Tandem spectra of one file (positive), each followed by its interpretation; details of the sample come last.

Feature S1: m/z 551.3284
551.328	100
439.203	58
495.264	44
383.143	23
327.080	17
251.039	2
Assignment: [M+H]+ of C34H47O4P; best candidate, uncertain: bis(2,4-ditert-butylphenyl) phenyl phosphate, CC(C)(C)c1ccc(OP(=O)(Oc2ccccc2)Oc2ccc(C(C)(C)C)cc2C(C)(C)C)c(C(C)(C)C)c1. Likely class: Organic phosphoric acids and derivatives. tR 339 s.
Possible structures for C34H47O4P [M+H]+ (probability): bis(2,4-ditert-butylphenyl) phenyl phosphate, CC(C)(C)c1ccc(OP(=O)(Oc2ccccc2)Oc2ccc(C(C)(C)C)cc2C(C)(C)C)c(C(C)(C)C)c1, p=55% | none of these, p=45%

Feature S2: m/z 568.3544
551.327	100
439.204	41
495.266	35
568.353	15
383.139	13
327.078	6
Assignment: Ion C34H51NO4P+, likely [M+NH4]+ of C34H47O4P; structure open. tR 339 s.
Possible structures for C34H47O4P [M+NH4]+ (probability): bis(2,4-ditert-butylphenyl) phenyl phosphate, CC(C)(C)c1ccc(OP(=O)(Oc2ccccc2)Oc2ccc(C(C)(C)C)cc2C(C)(C)C)c(C(C)(C)C)c1, p=22% | CC(C)(C)c1ccc(OP(=O)(Oc2ccc(C(C)(C)C)cc2)Oc2ccc(C(C)(C)C)cc2C(C)(C)C)cc1 (in silico), p=12% | none of these, p=66%

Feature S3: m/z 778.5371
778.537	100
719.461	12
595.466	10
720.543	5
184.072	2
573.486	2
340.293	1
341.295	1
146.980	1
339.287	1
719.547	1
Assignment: Probably PC 36:6, C44H76NO8P, as [M+H]+. tR 345 s.

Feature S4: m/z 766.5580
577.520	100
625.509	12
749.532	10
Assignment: Best ion formula, uncertain: C40H81NO10P+. tR 361 s.

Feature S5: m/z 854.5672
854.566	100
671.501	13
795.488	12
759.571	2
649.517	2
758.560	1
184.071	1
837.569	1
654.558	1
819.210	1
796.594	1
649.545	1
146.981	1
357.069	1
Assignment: Ion C48H82NNaO8P+, likely [M+Na]+ of C48H82NO8P; structure open. Likely class: Glycerophospholipids. tR 373 s.

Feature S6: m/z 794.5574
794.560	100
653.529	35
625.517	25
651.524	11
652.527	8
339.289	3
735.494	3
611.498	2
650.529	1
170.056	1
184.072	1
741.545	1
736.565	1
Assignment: Probably PE 36:1;O3, C41H80NO11P, as [M+H]+. tR 384 s.

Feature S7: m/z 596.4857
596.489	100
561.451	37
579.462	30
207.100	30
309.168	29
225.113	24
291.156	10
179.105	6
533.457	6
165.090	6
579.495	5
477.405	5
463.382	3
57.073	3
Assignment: Best ion formula, uncertain: C35H66NO6+. tR 385 s.

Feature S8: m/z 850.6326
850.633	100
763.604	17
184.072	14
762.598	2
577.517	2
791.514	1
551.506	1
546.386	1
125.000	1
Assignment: Best ion formula, uncertain: C49H89NO8P+. tR 425 s.

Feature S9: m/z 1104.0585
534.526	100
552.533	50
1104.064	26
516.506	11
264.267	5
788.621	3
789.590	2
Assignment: Best ion formula, uncertain: C70H139N2O6+. Some main peaks are unassigned, so the spectrum may be mixed. tR 432 s.

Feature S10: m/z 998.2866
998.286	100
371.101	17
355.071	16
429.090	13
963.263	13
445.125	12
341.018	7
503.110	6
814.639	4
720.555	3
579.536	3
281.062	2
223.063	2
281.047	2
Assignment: Reads as siloxane background ion. This scan alone may not settle the call. tR 437 s.

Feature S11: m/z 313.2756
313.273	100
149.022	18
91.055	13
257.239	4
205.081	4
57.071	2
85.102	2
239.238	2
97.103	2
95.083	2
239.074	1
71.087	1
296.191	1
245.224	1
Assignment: Best ion formula, uncertain: C19H37O3+. May be an in-source fragment. tR 443 s.

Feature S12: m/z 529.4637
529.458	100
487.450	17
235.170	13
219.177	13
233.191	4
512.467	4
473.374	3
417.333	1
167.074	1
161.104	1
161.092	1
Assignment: Best ion formula, uncertain: C35H61O3+. tR 444 s.
Possible structures for C35H60O3 [M+H]+ (probability): CCCCCCCCCCCCCCCCCCOC(=O)C=Cc1cc(C(C)(C)C)c(O)c(C(C)(C)C)c1, p=12% | none of these, p=88%

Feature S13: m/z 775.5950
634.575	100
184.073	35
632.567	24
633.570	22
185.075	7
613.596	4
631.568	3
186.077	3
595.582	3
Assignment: Best ion formula, uncertain: C42H84N2O8P+. Likely class: Glycerophospholipids. tR 447 s.

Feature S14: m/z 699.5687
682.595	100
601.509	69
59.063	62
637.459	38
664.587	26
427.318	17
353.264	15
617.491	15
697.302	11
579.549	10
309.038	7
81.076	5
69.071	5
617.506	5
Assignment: The ion is C43H75N2O5+. Another ion of the same compound would help confirm this. tR 449 s.

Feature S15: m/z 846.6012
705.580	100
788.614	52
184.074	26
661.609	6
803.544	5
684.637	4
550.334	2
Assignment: The ion is C49H85NO8P+. This scan alone may not settle the call. tR 450 s.

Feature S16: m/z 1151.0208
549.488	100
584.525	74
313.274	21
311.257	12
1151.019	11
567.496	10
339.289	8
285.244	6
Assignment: The ion is C70H136NO10+. Another ion of the same compound would help confirm this. Some main peaks are unassigned, so the spectrum may be mixed. tR 450 s.

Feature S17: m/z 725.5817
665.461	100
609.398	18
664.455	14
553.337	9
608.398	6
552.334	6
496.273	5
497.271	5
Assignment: The ion is C45H77N2O5+. Another ion of the same compound would help confirm this. Some main peaks are unassigned, so the spectrum may be mixed. tR 455 s.

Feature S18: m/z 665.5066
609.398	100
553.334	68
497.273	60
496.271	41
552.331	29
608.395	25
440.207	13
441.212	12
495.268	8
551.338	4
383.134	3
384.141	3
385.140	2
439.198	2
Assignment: Best ion formula, uncertain: C41H70NaO5+. Another ion of the same compound would help confirm this. tR 458 s.

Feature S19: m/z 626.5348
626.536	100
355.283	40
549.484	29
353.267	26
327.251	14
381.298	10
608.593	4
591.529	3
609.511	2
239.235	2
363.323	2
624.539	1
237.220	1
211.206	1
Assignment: Best ion formula, uncertain: C37H72NO6+. tR 477 s.

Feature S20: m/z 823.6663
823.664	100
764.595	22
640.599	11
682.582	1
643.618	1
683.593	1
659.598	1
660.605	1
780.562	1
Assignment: Ion C46H93N2NaO6P+, likely [M+Na]+ of C46H93N2O6P; structure open. tR 478 s.

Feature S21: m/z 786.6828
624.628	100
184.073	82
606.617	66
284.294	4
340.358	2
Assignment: Losses from the precursor: C6H10O5 to 624.628, C6H12O6 to 606.617. tR 487 s.

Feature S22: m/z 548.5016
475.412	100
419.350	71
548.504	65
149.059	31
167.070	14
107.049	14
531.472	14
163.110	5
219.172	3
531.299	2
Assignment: [M+NH4]+ of C35H62O3; probably Irganox 1076, CCCCCCCCCCCCCCCCCCOC(=O)CCc1cc(C(C)(C)C)c(O)c(C(C)(C)C)c1 or a near isomer. Likely class: Fatty Acyls. tR 491 s.
Possible structures for C35H62O3 [M+NH4]+ (probability): Irganox 1076, CCCCCCCCCCCCCCCCCCOC(=O)CCc1cc(C(C)(C)C)c(O)c(C(C)(C)C)c1, p=77% | octadecyl 3-(2,3-ditert-butyl-4-hydroxyphenyl)propanoate, CCCCCCCCCCCCCCCCCCOC(=O)CCc1ccc(O)c(C(C)(C)C)c1C(C)(C)C, p=3% | none of these, p=20%

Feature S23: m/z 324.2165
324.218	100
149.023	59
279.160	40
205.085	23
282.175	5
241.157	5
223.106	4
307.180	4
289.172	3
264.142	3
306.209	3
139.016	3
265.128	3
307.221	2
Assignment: Best ion formula, uncertain: C18H30NO4+. This spectrum alone may not be enough to confirm it. tR 494 s.
Possible structures for C18H26O4 [M+NH4]+ (probability): Dipentyl phthalate, CCCCCOC(=O)c1ccccc1C(=O)OCCCCC, p=17% | none of these, p=83%

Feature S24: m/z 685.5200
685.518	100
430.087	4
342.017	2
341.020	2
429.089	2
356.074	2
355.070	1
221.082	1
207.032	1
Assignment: Reads as siloxane background ion. tR 495 s.

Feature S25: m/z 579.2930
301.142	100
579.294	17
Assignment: Best ion formula, uncertain: C32H44NaO8+. tR 499 s.

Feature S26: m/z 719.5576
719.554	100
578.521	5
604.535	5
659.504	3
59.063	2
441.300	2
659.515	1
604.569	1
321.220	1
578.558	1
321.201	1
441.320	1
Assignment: Best ion formula, uncertain: C45H76NaO5+. tR 500 s.

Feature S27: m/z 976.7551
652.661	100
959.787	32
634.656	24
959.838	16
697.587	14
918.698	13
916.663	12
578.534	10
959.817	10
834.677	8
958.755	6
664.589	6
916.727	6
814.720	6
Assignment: Probably Hex2Cer 42:1;O2, C54H103NO13, as [M+H]+. What was isolated is the M+2 isotope of that ion. tR 501 s.

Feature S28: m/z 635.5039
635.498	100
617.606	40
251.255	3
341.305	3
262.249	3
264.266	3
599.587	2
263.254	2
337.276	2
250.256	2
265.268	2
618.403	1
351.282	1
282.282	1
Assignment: Best ion formula, uncertain: C37H72KO5+. Another ion of the same compound would help confirm this. tR 505 s.

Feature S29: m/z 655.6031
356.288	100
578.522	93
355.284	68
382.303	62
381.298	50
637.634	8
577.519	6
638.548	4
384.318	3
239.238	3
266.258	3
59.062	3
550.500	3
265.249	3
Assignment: Best ion formula, uncertain: C39H79N2O5+. Another ion of the same compound would help confirm this. tR 505 s.

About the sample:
Organism or sample type: Homo sapiens
Medium: delipidated serum DMEM
Treatment: BSA-oleate
Genotype: PNPLA3 I148M variant overexpression
Dose: 200 µM oleate for 24 h
Material: HuH-7_Lok liver cell line cells
Strain: HuH-7_Lok
Study: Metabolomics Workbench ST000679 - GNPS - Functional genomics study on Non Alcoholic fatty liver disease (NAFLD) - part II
